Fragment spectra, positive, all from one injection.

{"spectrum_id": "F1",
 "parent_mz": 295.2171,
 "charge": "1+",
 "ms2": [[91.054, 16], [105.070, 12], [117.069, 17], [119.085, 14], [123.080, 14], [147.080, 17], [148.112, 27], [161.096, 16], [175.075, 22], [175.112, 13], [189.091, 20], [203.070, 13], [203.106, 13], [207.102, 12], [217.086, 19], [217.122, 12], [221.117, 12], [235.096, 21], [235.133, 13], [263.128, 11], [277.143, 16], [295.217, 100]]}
Composition C20H27N2+; not identified further. This scan alone may not settle the call. RT 5.9 min.

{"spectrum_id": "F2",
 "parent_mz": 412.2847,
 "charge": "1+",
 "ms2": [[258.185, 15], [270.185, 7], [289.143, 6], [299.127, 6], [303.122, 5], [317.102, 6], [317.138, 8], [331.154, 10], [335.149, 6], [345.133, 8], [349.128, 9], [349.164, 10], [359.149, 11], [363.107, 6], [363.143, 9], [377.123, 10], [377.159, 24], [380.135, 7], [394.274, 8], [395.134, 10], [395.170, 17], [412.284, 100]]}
Ion formula probably C26H38NO3+. RT 5.8 min.

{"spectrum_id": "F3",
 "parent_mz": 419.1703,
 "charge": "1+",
 "ms2": [[239.106, 13, "C16H15O2+"], [253.122, 12, "C17H17O2+"], [271.133, 14, "C17H19O3+"], [281.117, 15, "C18H17O3+"], [285.148, 13, "C18H21O3+"], [295.133, 19, "C19H19O3+"], [299.128, 15, "C18H19O4+"], [313.107, 12, "C18H17O5+"], [313.143, 16, "C19H21O4+"], [327.123, 12, "C19H19O5+ (loss of C3H8O3)"], [327.159, 16, "C20H23O4+ (loss of C2H4O4)"], [341.138, 26, "C20H21O5+ (loss of C2H6O3)"], [355.154, 15, "C21H23O5+ (loss of CH2O2 + H2O)"], [359.113, 14], [359.149, 25, "C20H23O6+ (loss of C2H4O2)"], [369.134, 15, "C21H21O6+ (loss of CH6O2)"], [373.165, 22, "C21H25O6+ (loss of CH2O2)"], [387.146, 19], [401.130, 14], [401.161, 32], [401.197, 19], [419.171, 100, "precursor"]]}
C22H27O8+; most likely C22H26O8 as [M+H]+. No structure assigned. RT 5.9 min.

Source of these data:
MS platform: Orbitrap Fusion Lumos
Study design: Interlaboratory comparison of LC-MS analysis of marine dissolved organic matter and algal (Synechococcus) extracts. Samples are algal extract (A), marine DOM matrix (M) and mixtures of the two at different ratios, run in replicates alongside blanks and a QC mix.
Preparation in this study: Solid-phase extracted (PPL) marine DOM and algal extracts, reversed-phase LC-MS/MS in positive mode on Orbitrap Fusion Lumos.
Run details: method: positive mode, MS2, Orbitrap Fusion Lumos; material: marine dissolved organic matter
Title: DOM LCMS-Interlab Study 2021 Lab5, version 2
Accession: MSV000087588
